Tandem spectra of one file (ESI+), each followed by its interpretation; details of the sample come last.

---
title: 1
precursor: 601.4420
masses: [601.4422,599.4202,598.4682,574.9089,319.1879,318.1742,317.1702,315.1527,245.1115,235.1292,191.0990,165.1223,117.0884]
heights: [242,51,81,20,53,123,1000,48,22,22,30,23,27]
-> Tentative composition C37H61O6+. This scan alone may not settle the call. Much of the strong signal is not assigned to this ion. Retention time: 643 s.

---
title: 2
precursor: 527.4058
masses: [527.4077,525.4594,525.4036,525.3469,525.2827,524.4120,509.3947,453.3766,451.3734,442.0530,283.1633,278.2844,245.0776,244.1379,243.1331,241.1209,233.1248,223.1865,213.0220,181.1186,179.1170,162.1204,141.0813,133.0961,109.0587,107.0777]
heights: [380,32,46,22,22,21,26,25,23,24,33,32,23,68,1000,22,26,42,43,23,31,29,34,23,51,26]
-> Tentative composition C32H56NaO4+. This ion alone may not settle the call. Much of the strong signal is not assigned to this ion. Retention time: 651 s.

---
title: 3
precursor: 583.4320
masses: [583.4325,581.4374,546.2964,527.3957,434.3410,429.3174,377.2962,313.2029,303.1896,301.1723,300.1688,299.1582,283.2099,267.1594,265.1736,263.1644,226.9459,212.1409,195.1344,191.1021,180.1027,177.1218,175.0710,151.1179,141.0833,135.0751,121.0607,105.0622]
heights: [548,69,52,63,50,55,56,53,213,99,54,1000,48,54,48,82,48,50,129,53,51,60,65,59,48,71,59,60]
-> Tentative composition C37H59O5+. This scan alone may not settle the call. Much of the strong signal is not assigned to this ion. Retention time: 650 s.

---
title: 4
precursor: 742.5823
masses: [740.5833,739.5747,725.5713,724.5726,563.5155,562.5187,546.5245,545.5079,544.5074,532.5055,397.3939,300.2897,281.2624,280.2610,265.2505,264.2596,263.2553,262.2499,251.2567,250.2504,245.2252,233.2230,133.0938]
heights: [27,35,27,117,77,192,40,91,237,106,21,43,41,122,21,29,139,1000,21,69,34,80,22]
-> Composition C42H80NO9+; not identified further. This scan alone may not settle the call. Much of the strong signal is not assigned to this ion. Retention time: 647 s.

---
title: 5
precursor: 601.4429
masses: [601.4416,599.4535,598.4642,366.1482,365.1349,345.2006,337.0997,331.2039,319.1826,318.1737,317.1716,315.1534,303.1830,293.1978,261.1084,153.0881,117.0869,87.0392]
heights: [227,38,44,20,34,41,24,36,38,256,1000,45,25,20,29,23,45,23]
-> Tentative composition C37H61O6+. This scan alone may not settle the call. Retention time: 644 s.

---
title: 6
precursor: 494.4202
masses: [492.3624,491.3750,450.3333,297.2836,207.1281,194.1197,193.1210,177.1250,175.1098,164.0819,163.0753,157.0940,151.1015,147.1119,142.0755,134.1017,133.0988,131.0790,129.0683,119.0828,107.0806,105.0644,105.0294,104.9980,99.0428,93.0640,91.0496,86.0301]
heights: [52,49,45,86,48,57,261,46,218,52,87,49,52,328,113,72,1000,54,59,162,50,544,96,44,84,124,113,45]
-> Tentative composition C30H56NO4+. This scan alone may not settle the call. Much of the strong signal is not assigned to this ion. Retention time: 645 s.

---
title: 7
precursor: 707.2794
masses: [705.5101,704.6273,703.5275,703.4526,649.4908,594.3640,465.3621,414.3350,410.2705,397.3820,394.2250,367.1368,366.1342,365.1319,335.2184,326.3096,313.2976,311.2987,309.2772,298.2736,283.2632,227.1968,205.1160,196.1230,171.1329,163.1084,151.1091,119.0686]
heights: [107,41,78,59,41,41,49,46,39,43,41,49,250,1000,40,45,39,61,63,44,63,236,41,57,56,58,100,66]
assignment: [null,null,null,null,null,null,null,null,null,null,null,null,null,"C29H17+","C18H32NaO4+",null,null,null,null,null,null,null,null,null,null,"C9H16NaO+","C8H16NaO+",null]
-> Tentative composition C40H44NaO10+. Confidence 0.57. Retention time: 637 s.

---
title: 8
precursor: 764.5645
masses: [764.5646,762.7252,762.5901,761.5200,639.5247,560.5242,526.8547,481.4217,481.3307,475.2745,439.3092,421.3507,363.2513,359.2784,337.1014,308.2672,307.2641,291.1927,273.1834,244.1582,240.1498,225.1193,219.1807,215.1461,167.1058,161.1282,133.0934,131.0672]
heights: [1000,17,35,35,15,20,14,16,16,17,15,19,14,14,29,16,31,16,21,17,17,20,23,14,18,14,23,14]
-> Tentative composition C42H79NNaO9+. This ion alone may not settle the call. Retention time: 647 s.

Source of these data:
Species: Homo sapiens
Acquired on: maXis
Study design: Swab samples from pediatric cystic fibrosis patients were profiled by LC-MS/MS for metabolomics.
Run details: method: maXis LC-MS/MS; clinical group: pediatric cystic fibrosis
Data set: Pediatric CF samples
Keywords: Cystic fibrosis, pediatric
